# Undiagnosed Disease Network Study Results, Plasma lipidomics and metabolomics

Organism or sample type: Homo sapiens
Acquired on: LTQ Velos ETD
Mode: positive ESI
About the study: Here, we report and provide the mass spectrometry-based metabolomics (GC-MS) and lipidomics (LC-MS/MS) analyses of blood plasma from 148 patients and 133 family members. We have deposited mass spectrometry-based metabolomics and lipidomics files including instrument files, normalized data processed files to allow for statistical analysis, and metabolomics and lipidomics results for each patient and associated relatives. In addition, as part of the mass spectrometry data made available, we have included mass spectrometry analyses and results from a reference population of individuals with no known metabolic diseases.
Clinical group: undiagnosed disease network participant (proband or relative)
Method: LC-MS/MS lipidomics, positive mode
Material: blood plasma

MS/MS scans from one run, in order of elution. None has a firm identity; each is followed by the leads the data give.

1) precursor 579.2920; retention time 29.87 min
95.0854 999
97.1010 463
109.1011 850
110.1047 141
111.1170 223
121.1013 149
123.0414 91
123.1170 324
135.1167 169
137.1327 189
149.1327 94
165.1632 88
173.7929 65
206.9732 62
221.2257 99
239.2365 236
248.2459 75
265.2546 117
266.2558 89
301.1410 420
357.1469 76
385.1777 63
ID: Ion formula probably C32H44NaO8+. Another ion of the same compound would help confirm this.
Peak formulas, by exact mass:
95.0854 = C7H11+
97.1010 = C7H13+
109.1011 = C8H13+
111.1170 = C8H15+
121.1013 = C9H13+
123.0414 = C5H8NaO2+
123.1170 = C9H15+
135.1167 = C10H15+
137.1327 = C10H17+
149.1327 = C11H17+
165.1632 = C12H21+
221.2257 = C16H29+
239.2365 = C16H31O+
301.1410 = C16H22NaO4+
357.1469 = C22H22NaO3+
385.1777 = C24H26NaO3+

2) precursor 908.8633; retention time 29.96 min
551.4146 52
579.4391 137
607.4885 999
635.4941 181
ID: Ion formula C57H114NO6+; adduct and structure open. A better scan would help confirm this. Much of the strong signal is not assigned to this ion.

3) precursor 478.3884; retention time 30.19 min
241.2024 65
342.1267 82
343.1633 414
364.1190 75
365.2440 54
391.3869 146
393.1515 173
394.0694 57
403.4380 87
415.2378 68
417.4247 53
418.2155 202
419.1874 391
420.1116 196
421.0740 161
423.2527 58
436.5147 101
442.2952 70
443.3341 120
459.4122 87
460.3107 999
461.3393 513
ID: Ion formula probably C29H52NO4+. Much of the strong signal is not assigned to this ion.

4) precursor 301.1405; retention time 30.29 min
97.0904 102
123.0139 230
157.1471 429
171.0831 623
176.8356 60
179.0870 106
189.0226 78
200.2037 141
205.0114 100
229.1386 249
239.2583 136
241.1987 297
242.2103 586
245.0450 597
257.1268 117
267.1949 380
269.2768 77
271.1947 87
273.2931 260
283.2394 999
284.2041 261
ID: Ion formula probably C16H22NaO4+. A better scan would help confirm this. Much of the strong signal is not assigned to this ion.

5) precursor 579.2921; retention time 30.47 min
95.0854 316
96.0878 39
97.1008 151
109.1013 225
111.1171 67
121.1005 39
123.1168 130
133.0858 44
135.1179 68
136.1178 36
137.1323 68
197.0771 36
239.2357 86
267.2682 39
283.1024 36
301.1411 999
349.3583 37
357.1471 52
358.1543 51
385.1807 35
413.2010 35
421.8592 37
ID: Ion formula probably C32H44NaO8+.
Peak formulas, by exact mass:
95.0854 = C7H11+
97.1008 = C7H13+
109.1013 = C8H13+
111.1171 = C8H15+
123.1168 = C9H15+
135.1179 = C10H15+
137.1323 = C10H17+
301.1411 = C16H22NaO4+
357.1471 = C22H22NaO3+

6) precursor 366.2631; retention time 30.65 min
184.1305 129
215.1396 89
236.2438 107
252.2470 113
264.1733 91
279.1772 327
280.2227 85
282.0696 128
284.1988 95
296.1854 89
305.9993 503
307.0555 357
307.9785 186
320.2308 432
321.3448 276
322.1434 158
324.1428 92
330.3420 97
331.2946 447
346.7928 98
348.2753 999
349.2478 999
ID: Ion formula probably C21H36NO4+. Much of the strong signal is not assigned to this ion.

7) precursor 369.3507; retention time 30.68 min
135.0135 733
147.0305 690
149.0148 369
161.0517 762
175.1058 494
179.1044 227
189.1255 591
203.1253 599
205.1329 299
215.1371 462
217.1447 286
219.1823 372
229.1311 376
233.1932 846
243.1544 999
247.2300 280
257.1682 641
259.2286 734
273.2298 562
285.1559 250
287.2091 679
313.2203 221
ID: Ion formula C27H45+; adduct and structure open. A better scan would help confirm this. Much of the strong signal is not assigned to this ion.

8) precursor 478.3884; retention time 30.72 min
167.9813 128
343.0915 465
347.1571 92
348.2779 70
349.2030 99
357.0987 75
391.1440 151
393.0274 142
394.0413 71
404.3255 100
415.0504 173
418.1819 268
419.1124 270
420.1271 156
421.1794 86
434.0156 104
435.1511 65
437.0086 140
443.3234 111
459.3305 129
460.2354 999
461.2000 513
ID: Ion formula probably C29H52NO4+. A better scan would help confirm this. Much of the strong signal is not assigned to this ion.
